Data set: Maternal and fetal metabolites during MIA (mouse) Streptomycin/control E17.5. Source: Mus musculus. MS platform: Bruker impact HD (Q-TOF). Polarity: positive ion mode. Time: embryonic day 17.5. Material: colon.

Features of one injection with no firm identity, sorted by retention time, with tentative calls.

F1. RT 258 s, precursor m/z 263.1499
++++ (> 50 %): [113.0606 [C6H9O2+]]
++ (4–15 %): [165.0053	216.0855	227.1223	245.1406 [C12H21O5+]	193.0435	168.0971	219.1024	228.1306	242.1021	183.0184	193.0106	200.1017	146.9968	214.0901	257.0472	129.0698 [C10H9+]	246.1473	166.0846	227.0121	183.9859]
+ (≤ 4 %): [245.0762	236.9615	200.0541	133.9468]
ID: Best ion formula, uncertain: C12H23O6+. (p = 0.53)

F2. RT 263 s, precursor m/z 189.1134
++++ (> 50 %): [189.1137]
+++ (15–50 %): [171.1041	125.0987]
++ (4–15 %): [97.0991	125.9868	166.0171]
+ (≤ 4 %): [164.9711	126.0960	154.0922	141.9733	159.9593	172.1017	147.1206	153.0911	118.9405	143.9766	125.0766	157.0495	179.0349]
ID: C9H17O4+; most likely C9H16O4 as [M+H]+. No structure assigned.

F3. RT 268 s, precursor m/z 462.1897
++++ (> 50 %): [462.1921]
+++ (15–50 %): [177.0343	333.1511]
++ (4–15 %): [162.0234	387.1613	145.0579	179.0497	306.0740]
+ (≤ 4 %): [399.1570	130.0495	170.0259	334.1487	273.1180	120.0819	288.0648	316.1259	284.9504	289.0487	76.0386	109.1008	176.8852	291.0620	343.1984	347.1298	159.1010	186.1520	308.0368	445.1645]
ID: Mass differences fit C2H5NO2 to 387.1613. Small ions: 120.0819 C8H10N+.

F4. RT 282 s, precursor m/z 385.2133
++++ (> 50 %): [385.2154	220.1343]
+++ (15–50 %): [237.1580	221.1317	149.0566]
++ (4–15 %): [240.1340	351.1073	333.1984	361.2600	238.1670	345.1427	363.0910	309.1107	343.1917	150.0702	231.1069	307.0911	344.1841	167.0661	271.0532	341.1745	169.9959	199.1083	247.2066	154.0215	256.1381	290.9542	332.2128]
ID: Best ion formula, uncertain: C22H29N2O4+.

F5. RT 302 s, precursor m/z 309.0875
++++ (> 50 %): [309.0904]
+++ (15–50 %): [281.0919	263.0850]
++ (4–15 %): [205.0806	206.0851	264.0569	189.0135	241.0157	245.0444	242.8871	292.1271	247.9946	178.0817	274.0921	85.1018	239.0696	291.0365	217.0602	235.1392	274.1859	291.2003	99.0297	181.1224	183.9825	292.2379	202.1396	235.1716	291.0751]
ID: C17H13N2O4+; most likely C17H12N2O4 as [M+H]+. No structure assigned.

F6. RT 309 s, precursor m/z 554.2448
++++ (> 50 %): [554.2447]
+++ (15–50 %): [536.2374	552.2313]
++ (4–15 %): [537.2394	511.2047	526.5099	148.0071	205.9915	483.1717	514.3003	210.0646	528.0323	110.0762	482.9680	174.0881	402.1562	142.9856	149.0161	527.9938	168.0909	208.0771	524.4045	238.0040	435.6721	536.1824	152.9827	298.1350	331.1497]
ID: Mass differences fit H2O to 536.2374.

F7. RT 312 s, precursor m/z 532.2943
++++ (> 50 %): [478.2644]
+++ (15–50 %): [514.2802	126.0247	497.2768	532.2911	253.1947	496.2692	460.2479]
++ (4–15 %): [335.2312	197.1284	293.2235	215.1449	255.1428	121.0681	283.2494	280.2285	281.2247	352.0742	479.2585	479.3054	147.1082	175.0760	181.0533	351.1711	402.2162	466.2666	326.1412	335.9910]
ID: Best ion formula, uncertain: C26H46NO8S+. Another ion of the same compound would help confirm this.

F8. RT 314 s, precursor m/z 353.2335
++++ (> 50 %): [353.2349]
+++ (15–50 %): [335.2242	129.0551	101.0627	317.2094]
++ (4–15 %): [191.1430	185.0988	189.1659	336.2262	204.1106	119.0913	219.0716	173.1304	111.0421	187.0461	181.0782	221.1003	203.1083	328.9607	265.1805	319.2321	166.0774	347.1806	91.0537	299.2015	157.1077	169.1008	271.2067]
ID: Composition C20H33O5+; not identified further.

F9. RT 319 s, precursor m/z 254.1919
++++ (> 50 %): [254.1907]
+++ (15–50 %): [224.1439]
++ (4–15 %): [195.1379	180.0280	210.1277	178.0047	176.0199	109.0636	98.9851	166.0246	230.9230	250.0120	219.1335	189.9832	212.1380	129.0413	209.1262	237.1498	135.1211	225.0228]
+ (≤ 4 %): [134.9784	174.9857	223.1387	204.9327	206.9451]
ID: Best ion formula, uncertain: C18H24N+. This scan alone may not settle the call.

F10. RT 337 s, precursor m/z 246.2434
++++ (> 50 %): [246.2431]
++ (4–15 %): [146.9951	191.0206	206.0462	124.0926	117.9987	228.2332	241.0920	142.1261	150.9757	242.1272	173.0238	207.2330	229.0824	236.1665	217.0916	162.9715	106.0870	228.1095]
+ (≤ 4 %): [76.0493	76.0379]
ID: Best ion formula, uncertain: C14H32NO2+.

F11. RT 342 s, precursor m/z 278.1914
++++ (> 50 %): [278.1917 [C20H24N+ precursor]]
+++ (15–50 %): [233.1340 [C18H17+]]
++ (4–15 %): [191.0877 [C15H11+]	178.0791 [C14H10+•]	117.0722	205.1027 [C16H13+]	204.0907	218.1082	105.0722	155.0894]
+ (≤ 4 %): [91.0551 [C7H7+]	234.1348	203.0854	192.0906	202.0776	217.1069	129.0699 [C10H9+]	115.0574	193.1028 [C15H13+]	179.0888	219.1104	128.0649	84.0820 [C5H10N+]	106.0768	207.1170 [C16H15+]	206.1107	155.0615	189.0698]
ID: Composition C20H24N+; not identified further. Class: Dibenzocycloheptenes. This scan alone may not settle the call. (p = 0.98)

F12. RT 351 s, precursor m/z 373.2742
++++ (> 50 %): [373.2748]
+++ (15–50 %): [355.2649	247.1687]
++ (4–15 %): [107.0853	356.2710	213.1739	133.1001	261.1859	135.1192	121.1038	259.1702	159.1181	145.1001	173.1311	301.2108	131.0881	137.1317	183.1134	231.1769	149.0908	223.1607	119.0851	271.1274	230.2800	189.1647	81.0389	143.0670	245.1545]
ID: Composition C24H37O3+; not identified further.

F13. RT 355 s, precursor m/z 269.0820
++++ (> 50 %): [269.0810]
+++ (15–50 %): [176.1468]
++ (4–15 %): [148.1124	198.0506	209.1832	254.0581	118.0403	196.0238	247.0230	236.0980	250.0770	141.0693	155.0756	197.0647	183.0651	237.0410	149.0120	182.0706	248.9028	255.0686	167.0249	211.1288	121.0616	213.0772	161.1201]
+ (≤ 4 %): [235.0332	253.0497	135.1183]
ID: Best ion formula, uncertain: C16H13O4+.

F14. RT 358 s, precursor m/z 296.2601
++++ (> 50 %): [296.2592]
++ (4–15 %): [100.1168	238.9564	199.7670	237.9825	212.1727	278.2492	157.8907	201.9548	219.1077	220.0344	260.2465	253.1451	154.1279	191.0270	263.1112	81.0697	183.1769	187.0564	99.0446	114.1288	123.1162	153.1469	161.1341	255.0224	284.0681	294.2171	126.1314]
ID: Best ion formula, uncertain: C18H34NO2+.

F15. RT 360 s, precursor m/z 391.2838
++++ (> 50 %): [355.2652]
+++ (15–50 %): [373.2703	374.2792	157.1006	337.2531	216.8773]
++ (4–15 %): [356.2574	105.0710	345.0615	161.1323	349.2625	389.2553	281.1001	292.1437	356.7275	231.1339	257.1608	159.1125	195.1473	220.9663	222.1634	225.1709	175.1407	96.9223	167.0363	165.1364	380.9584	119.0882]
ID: Composition C24H39O4+; not identified further.

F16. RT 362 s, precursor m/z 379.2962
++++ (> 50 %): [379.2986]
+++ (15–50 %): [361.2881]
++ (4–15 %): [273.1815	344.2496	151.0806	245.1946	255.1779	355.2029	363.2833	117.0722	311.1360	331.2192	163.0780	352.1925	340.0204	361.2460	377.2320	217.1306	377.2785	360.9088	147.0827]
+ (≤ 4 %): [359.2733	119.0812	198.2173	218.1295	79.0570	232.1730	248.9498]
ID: Best ion formula, uncertain: C22H39N2O3+.

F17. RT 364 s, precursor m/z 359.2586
++++ (> 50 %): [341.2496 [C23H33O2+]]
+++ (15–50 %): [359.2559	342.2515]
++ (4–15 %): [185.1338 [C14H17+]	171.1183 [C13H15+]	323.2375 [C23H31O+]	213.1284 [C15H17O+]	343.2531	199.1564	281.2288 [C21H29+]	173.1330 [C13H17+]	135.1194	331.2171]
+ (≤ 4 %): [357.1648	149.1325	239.1810	221.1336	231.1375	131.0886	225.1565	337.2063	162.1229	218.0868	181.8337	254.2079	255.0038	211.1511	235.1757]
ID: C23H35O3+; most likely C23H34O3 as [M+H]+. No structure assigned. Class: Steroids and steroid derivatives. (p = 0.80)

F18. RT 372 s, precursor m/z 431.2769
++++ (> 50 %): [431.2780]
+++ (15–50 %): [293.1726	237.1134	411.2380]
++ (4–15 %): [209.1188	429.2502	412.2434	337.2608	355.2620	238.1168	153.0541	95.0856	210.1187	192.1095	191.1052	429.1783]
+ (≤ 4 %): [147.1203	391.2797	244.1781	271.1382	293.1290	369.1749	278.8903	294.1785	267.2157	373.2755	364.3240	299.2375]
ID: Mass differences fit C5H8O4 to 299.2375. Small ions: 95.0856 C7H11+.

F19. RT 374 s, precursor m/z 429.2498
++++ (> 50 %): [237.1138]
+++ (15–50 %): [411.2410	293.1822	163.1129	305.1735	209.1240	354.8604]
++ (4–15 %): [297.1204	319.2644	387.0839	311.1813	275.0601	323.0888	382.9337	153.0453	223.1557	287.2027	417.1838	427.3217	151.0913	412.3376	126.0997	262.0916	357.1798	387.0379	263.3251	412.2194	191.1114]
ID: Composition C22H37O8+; not identified further. This scan alone may not settle the call. Some main peaks are unassigned, so the spectrum may be mixed.
